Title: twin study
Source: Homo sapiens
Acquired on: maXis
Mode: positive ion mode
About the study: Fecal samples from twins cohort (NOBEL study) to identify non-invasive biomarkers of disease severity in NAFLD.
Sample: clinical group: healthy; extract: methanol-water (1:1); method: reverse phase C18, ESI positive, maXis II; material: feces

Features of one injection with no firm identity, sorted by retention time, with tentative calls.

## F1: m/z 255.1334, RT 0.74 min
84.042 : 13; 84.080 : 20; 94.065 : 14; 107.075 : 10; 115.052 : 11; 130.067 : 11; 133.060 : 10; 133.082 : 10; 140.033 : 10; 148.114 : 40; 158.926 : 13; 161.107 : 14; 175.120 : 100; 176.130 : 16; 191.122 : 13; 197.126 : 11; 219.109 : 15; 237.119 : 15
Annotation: [M+H]+ of C12H18N2O4; best candidate, uncertain: pyrraline, NC(CCCCn1c(C=O)ccc1CO)C(=O)O. Class: Carboxylic acids and derivatives.
Peaks: 176.130 = C11H16N2+• | 161.107 = C10H13N2+ (loss of C2H6O4) | 140.033 = C6H6NO3+ | 133.060 = C4H9N2O3+ | 94.065 = C6H8N+ | 84.080 = C5H10N+
Candidates for C12H18N2O4 [M+H]+, with the chance of each: pyrraline, NC(CCCCn1c(C=O)ccc1CO)C(=O)O (0.67) | something else (0.33)

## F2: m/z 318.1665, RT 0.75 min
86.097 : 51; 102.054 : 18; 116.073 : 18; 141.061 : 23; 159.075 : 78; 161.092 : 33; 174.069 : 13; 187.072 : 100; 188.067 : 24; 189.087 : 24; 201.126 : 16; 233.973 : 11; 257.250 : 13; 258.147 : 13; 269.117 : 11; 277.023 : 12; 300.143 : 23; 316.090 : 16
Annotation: Ion formula probably C13H24N3O6+. A better scan would help confirm this.

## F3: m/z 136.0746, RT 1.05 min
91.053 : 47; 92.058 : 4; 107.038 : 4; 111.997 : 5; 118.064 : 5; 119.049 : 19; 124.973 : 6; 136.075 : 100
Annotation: Mass differences fit NH3 to 119.049, H2O to 118.064, CH3NO to 91.053.

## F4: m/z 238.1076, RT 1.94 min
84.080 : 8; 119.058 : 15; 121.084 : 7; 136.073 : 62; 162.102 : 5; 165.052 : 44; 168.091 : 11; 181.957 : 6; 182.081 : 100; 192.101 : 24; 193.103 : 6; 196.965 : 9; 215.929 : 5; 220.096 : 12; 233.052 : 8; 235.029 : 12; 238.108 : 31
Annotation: Tentatively 3-(4-hydroxyphenyl)-2-(propanoylamino)propanoic acid, CCC(=O)NC(Cc1ccc(O)cc1)C(=O)O or a related isomer (C12H15NO4, [M+H]+). A better scan would help confirm this.
Peaks: 238.108 = C12H16NO4+ precursor | 220.096 = C12H14NO3+ (loss of H2O) | 192.101 = C11H14NO2+ (loss of CH2O2) | 182.081 = C9H12NO3+ (loss of C3H4O) | 84.080 = C5H10N+
Candidates for C12H15NO4 [M+H]+, with the chance of each: 3-(4-hydroxyphenyl)-2-(propanoylamino)propanoic acid, CCC(=O)NC(Cc1ccc(O)cc1)C(=O)O (0.20) | something else (0.80)

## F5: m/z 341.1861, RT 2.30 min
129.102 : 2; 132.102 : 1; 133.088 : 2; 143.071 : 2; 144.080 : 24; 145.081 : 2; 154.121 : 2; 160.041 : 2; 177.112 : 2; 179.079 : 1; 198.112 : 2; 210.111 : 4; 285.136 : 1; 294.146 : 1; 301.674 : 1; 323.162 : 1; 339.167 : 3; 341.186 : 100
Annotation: [M+H]+ of C20H24N2O3; best candidate, uncertain: Yohimbic Acid, O=C(O)C1C(O)CCC2CN3CCc4c([nH]c5ccccc45)C3CC21. Class: Indoles and derivatives.
Peaks: 341.186 = C20H25N2O3+ precursor | 294.146 = C19H20NO2+ (loss of CH5NO) | 210.111 = C11H16NO3+ | 198.112 = C10H16NO3+ | 154.121 = C9H16NO+ | 144.080 = C10H10N+ | 132.102 = C6H14NO2+ | 129.102 = C6H13N2O+
Candidates for C20H24N2O3 [M+H]+, with the chance of each: Yohimbic Acid, O=C(O)C1C(O)CCC2CN3CCc4c([nH]c5ccccc45)C3CC21 (0.56) | something else (0.44)

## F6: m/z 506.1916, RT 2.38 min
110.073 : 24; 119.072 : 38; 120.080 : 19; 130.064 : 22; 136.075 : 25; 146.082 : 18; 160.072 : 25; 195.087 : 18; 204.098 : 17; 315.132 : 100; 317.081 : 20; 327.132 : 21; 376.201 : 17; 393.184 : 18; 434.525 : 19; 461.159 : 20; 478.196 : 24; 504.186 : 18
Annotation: Ion formula probably C27H28N3O7+. A better scan would help confirm this.
Peaks: 478.196 = C26H28N3O6+ (loss of CO) | 376.201 = C23H26N3O2+ | 327.132 = C18H19N2O4+ | 315.132 = C17H19N2O4+ | 204.098 = C7H14N3O4+ | 136.075 = C8H10NO+ | 130.064 = C9H8N+ | 120.080 = C8H10N+ | 119.072 = C8H9N+•

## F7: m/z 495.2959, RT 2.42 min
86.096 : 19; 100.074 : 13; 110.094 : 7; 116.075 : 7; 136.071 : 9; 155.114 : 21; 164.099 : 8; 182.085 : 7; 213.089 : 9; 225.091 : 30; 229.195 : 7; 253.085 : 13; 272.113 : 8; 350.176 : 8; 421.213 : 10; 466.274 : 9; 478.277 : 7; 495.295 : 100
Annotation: The ion is C28H39N4O4+. A better scan would help confirm this.

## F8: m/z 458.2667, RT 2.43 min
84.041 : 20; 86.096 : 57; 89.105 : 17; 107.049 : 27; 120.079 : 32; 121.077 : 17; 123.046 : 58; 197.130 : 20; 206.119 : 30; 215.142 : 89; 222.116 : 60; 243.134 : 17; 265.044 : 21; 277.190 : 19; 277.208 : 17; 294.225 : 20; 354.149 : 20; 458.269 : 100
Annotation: Small ions: 107.049 C7H7O+, 86.096 C5H12N+. Possible markers: 86.096 (leucine or isoleucine immonium).

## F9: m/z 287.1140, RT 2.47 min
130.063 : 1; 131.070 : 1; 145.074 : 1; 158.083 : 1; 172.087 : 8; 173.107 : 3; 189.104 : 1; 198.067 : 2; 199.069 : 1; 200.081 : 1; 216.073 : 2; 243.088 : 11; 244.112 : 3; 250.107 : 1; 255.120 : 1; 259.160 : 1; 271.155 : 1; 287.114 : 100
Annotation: Ion formula probably C14H15N4O3+. A better scan would help confirm this.

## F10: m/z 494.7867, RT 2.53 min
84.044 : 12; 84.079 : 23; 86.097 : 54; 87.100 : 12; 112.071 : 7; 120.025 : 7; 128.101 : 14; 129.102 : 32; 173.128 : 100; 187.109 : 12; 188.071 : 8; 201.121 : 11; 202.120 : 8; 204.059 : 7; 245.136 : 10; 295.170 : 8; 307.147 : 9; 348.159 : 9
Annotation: Small ions: 129.102 C6H13N2O+, 86.097 C5H12N+, 84.044 C4H6NO+. Possible markers: 86.097 (leucine or isoleucine immonium).

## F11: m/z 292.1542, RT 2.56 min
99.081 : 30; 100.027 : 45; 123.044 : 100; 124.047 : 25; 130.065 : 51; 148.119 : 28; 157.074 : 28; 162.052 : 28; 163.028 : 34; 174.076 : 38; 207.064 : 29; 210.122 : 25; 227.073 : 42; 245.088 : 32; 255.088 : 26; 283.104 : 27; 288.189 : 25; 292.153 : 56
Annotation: Ion C16H22NO4+, likely [M+H]+ of C16H21NO4; structure open. Some main peaks are unassigned, so the spectrum may be mixed.

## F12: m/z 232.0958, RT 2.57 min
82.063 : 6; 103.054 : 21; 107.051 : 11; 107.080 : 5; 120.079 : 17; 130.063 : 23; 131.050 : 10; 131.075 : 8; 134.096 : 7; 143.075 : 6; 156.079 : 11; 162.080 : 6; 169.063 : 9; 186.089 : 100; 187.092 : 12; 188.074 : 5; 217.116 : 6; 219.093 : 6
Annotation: The ion is C13H14NO3+. A better scan would help confirm this.

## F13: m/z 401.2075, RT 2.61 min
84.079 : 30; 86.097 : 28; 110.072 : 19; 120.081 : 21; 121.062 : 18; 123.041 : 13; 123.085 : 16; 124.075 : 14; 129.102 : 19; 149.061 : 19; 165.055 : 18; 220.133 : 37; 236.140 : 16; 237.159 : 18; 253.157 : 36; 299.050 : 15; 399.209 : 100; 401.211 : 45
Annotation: The ion is C22H29N2O5+. A better scan would help confirm this.

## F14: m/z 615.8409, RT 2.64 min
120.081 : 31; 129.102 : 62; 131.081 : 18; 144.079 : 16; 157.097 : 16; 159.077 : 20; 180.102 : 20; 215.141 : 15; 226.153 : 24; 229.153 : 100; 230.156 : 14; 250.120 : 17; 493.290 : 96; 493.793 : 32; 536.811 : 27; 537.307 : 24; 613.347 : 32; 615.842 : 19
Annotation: Small ions: 131.081 C5H11N2O2+, 129.102 C6H13N2O+, 120.081 C8H10N+. Possible markers: 120.081 (phenylalanine immonium).

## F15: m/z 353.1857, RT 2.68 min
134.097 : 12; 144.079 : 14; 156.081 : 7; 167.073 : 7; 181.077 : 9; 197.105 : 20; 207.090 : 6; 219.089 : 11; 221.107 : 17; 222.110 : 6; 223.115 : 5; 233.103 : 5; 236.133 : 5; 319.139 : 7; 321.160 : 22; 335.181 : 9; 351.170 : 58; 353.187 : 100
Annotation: Small ions: 156.081 C11H10N+.

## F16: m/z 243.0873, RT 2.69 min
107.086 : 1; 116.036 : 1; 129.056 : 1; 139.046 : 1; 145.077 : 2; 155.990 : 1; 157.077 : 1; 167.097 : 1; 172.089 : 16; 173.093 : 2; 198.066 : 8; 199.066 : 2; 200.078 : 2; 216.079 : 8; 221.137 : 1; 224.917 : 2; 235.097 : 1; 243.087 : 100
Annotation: The ion is C12H11N4O2+. A better scan would help confirm this.

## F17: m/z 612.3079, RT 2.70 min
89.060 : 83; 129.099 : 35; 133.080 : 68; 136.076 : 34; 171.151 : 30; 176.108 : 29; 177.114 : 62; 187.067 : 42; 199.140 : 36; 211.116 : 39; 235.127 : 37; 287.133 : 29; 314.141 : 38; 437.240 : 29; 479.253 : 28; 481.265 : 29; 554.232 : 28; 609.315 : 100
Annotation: Small ions: 136.076 C8H10NO+, 89.060 C4H9O2+. Possible markers: 136.076 (tyrosine immonium), 89.060 (polyethylene glycol unit).

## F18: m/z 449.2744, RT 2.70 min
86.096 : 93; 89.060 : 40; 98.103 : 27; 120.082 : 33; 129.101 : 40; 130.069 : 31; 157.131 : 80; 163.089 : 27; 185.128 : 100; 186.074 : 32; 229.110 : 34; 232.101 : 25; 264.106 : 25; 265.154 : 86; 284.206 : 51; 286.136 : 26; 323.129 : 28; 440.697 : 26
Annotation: Ion formula probably C23H37N4O5+.
Peaks: 265.154 = C14H21N2O3+ | 229.110 = C14H15NO2+• | 186.074 = C6H10N4O3+• | 185.128 = C9H17N2O2+ | 129.101 = C6H13N2O+ | 86.096 = C5H12N+

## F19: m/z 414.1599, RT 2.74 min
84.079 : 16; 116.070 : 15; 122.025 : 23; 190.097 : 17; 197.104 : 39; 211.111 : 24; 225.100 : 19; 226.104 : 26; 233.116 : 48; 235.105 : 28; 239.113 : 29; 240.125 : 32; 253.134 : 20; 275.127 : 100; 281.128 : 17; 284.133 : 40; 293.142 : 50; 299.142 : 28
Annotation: Small ions: 116.070 C5H10NO2+.

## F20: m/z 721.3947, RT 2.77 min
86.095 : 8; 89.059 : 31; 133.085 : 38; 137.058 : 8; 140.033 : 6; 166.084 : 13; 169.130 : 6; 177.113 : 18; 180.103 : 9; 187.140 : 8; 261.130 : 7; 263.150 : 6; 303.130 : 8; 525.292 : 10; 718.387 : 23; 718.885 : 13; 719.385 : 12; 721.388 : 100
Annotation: Small ions: 140.033 C6H6NO3+, 89.059 C4H9O2+. Possible markers: 89.059 (polyethylene glycol unit).

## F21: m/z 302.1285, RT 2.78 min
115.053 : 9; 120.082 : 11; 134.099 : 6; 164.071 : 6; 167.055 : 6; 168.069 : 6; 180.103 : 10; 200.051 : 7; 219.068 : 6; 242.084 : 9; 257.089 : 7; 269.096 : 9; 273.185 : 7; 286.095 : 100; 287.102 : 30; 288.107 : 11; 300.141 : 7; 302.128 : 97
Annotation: Ion formula probably C19H16N3O+.
Peaks: 302.128 = C19H16N3O+ precursor | 286.095 = C18H12N3O+ (loss of CH4)

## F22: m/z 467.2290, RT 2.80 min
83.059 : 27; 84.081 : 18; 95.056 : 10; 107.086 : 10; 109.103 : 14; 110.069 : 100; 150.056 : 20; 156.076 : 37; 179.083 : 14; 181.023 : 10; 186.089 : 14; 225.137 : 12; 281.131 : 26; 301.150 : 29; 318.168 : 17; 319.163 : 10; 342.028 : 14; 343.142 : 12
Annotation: Small ions: 156.076 C6H10N3O2+, 84.081 C5H10N+. Possible markers: 84.081 (lysine or pipecolate immonium).

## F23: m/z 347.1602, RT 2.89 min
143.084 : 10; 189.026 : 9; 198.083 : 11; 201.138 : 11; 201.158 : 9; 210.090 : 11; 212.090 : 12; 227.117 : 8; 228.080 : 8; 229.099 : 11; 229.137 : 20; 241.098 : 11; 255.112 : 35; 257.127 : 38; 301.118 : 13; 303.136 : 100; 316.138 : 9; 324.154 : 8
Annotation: Mass differences fit C2H6O to 301.118.

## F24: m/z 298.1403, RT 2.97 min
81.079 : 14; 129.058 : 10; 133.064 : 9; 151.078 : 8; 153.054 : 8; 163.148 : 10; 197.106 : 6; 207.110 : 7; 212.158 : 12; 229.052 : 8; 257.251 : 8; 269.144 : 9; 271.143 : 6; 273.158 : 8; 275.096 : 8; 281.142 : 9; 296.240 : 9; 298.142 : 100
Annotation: Ion formula probably C16H21NNaO3+. This ion alone may not settle the call.

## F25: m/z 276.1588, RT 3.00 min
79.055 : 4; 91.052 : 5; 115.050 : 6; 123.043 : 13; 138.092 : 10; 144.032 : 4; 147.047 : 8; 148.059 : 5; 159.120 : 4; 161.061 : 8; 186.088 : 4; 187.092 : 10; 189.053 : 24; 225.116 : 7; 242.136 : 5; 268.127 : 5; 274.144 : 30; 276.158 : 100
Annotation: Ion C16H22NO3+, likely [M+H]+ of C16H21NO3; structure open.
